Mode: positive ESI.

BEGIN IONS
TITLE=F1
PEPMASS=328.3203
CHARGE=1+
328.320 999 precursor
104.070 172 C4H10NO2+
300.195 114
258.148 27
85.101 17 C6H13+
END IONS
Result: C20H42NO2+; most likely C20H41NO2 as [M+H]+. No structure assigned. Confidence 0.71. RT = 320 s

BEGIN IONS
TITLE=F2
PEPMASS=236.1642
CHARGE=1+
236.164 999 precursor
166.086 448 C9H12NO2+ (loss of C5H10)
151.063 207 C8H9NO2+•
221.141 21
END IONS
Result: [M+H]+ of C14H21NO2; best candidate, uncertain: Padimate A, CCCCCOC(=O)c1ccc(N(C)C)cc1. Likely class: Benzene and substituted derivatives. Confidence 0.63. RT = 325 s.
Ranked candidates for C14H21NO2 [M+H]+: Padimate A, CCCCCOC(=O)c1ccc(N(C)C)cc1 78% | 3-methylbutyl 3-(dimethylamino)benzoate, CC(C)CCOC(=O)c1cccc(N(C)C)c1 4% | other 18%

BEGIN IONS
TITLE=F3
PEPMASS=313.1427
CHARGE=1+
91.054 999 C7H7+
149.023 467 C8H5O3+
END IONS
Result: Likely Benzyl butyl phthalate, CCCCOC(=O)c1ccccc1C(=O)OCc1ccccc1 or a close isomer (C19H20O4, [M+H]+). Likely class: Benzene and substituted derivatives. Confidence 0.86. RT = 326 s.
Ranked candidates for C19H20O4 [M+H]+: Benzyl butyl phthalate, CCCCOC(=O)c1ccccc1C(=O)OCc1ccccc1 86% | other 14%

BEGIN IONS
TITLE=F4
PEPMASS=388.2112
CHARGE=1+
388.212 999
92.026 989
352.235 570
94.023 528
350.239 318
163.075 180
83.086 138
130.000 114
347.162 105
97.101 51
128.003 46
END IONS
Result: Tentative composition C22H30NO5+. A better scan would help confirm this. RT = 322 s

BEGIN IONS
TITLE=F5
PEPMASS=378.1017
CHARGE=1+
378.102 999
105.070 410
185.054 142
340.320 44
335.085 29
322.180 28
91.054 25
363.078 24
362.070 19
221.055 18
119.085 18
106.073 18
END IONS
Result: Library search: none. Formula candidates: C14H20NO11+, score 0.58. Assuming C14H20NO11+: fragment formulas: 362.070 C13H16NO11+, 119.085 C9H11+, 105.070 C8H9+, 91.054 C7H7+. RT = 320 s

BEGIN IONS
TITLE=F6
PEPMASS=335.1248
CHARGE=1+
335.125 999 precursor
95.086 140 C7H11+
133.064 78 C9H9O+
121.101 74 C9H13+
81.070 74 C6H9+
119.085 64 C9H11+
294.211 56
107.085 56 C8H11+
109.101 52 C8H13+
243.211 47
93.070 43 C7H9+
261.222 40
91.054 38 C7H7+
317.249 37
185.054 37
123.117 36 C9H15+
310.122 36
80.948 36
END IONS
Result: Likely Benzyl butyl phthalate, CCCCOC(=O)c1ccccc1C(=O)OCc1ccccc1 or a close isomer (C19H20O4, [M+Na]+). Likely class: Benzene and substituted derivatives. This ion alone may not settle the call. Confidence 0.87. RT = 327 s

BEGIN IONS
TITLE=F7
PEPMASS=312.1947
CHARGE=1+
312.195 999 precursor
164.107 489 C10H14NO+
269.140 202 C17H19NO2+•
268.132 98 C17H18NO2+ (loss of C3H8)
297.171 92 C19H23NO2+•
284.164 75 C18H22NO2+ (loss of C2H4)
270.148 64 C17H20NO2+ (loss of C3H6)
240.101 34 C15H14NO2+ (loss of C5H12)
296.163 34 C19H22NO2+ (loss of CH4)
271.156 33
162.091 29 C10H12NO+
137.096 23 C9H13O+
147.080 20 C10H11O+
END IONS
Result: [M+H]+ of C20H25NO2; a weak lead is CC1=CC(=O)C(C(C)C)=CC1=Nc1cc(C(C)C)c(O)cc1C or something close to it. Confidence 0.51. RT = 328 s.
Ranked candidates for C20H25NO2 [M+H]+: CC1=CC(=O)C(C(C)C)=CC1=Nc1cc(C(C)C)c(O)cc1C 41% | other 59%

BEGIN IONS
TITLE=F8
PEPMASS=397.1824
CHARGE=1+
119.086 999 C9H11+
397.183 753 precursor
337.162 148 C16H26NaO6+ (loss of C2H4O2)
369.024 62
107.085 52 C8H11+
135.080 50 C9H11O+
END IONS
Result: Tentative composition C18H30NaO8+. Confidence 0.68. RT = 325 s

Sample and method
Organism: Homo sapiens
Instrument: Q Exactive
Material: tooth powder
Extract: methanol-water (1:1)
Method: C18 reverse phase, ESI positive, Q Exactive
Clinical group: no disease reported
Dataset: phase2 1000 teeth
Keywords: Teeth, Stains
Accession: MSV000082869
